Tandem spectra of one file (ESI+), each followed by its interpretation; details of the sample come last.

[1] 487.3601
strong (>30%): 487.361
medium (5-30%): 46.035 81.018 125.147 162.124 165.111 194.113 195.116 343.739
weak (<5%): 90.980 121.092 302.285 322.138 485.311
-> Small ions: 162.124 C6H16N3O2+. Eluted at 1509 s.

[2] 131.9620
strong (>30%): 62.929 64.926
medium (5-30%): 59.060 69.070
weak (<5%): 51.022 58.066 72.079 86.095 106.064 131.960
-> Reads as inorganic or metal-containing ion. Eluted at 1511 s.

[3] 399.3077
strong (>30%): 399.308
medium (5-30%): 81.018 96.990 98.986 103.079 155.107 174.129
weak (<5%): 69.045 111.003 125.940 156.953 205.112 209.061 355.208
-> Small ions: 174.129 C12H16N+, 155.107 C9H15O2+, 69.045 C3H5N2+. Eluted at 1511 s.

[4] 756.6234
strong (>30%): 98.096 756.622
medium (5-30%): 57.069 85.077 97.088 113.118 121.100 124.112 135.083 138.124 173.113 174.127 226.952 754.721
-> Small ions: 174.127 C12H16N+, 124.112 C8H14N+, 98.096 C6H12N+, 85.077 C4H9N2+. Eluted at 1512 s.

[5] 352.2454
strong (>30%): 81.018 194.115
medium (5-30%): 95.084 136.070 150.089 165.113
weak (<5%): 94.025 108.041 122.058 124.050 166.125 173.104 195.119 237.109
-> C18H35NNaO4+; most likely C18H35NO4 as [M+Na]+. No structure assigned. Eluted at 1512 s.
Possible structures for C18H35NO4 [M+Na]+ (probability): CCCCCCCCC1OOC(CCCCCCCC(N)=O)O1 (in silico) 0.19; none of these 0.81

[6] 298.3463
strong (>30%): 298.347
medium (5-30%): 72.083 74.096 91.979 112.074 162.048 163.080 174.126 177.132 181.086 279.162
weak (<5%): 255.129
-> The ion is C20H44N+. Eluted at 1513 s.

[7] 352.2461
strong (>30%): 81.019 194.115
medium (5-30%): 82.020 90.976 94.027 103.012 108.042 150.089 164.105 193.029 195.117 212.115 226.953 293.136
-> C18H35NNaO4+; most likely C18H35NO4 as [M+Na]+. No structure assigned. A better scan would help confirm this. Eluted at 1513 s.
Possible structures for C18H35NO4 [M+Na]+ (probability): CCCCCCCCC1OOC(CCCCCCCC(N)=O)O1 (in silico) 0.14; none of these 0.86

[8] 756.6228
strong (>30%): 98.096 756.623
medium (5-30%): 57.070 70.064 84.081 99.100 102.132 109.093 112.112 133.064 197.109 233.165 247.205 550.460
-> Small ions: 112.112 C7H14N+, 98.096 C6H12N+, 84.081 C5H10N+, 57.070 C4H9+. Possible markers: 84.081 (lysine or pipecolate immonium). Eluted at 1513 s.

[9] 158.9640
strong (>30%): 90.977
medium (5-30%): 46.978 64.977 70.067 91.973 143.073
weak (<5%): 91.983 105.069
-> Reads as inorganic or metal-containing ion. A better scan would help confirm this. Eluted at 1513 s.

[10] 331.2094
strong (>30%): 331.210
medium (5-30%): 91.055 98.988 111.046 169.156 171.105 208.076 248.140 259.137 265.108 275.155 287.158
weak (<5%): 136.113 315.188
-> Neutral losses: C6H10O5 to 169.156. Small ions: 91.055 C7H7+. Possible markers: 91.055 (benzyl or tropylium). Eluted at 1514 s.

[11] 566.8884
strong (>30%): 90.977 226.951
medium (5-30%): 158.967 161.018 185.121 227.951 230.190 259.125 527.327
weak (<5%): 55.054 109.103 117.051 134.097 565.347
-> Reads as inorganic or metal-containing ion. A better scan would help confirm this. Eluted at 1514 s.

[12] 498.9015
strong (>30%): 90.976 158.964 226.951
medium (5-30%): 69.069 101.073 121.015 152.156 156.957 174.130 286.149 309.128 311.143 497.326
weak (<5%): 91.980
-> Reads as salt cluster ion (C7H3O10F6Na6+). Eluted at 1514 s.

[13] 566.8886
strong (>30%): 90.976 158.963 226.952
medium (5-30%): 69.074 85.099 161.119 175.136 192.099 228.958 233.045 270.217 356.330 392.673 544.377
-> Reads as inorganic or metal-containing ion. A better scan would help confirm this. Eluted at 1514 s.

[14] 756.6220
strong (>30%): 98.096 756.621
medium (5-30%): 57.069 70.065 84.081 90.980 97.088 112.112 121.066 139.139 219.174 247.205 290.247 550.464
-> Small ions: 112.112 C7H14N+, 98.096 C6H12N+, 84.081 C5H10N+, 70.065 C4H8N+, 57.069 C4H9+. Possible markers: 84.081 (lysine or pipecolate immonium), 70.065 (proline immonium). Eluted at 1514 s.

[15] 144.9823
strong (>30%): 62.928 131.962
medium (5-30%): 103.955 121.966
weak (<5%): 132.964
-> Reads as inorganic or metal-containing ion. Eluted at 1514 s.

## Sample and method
Organism: Pseudomonas aeruginosa
Mass spectrometer: timsTOF Pro
Study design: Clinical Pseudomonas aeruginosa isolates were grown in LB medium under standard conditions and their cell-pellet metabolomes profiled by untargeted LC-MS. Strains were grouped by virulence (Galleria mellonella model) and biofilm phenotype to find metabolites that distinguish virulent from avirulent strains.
Medium: LB medium
Material: bacterial cell pellet
Strain: isolate MHH17767
Time: grown to OD600 about 2
Extract: methanol
Method: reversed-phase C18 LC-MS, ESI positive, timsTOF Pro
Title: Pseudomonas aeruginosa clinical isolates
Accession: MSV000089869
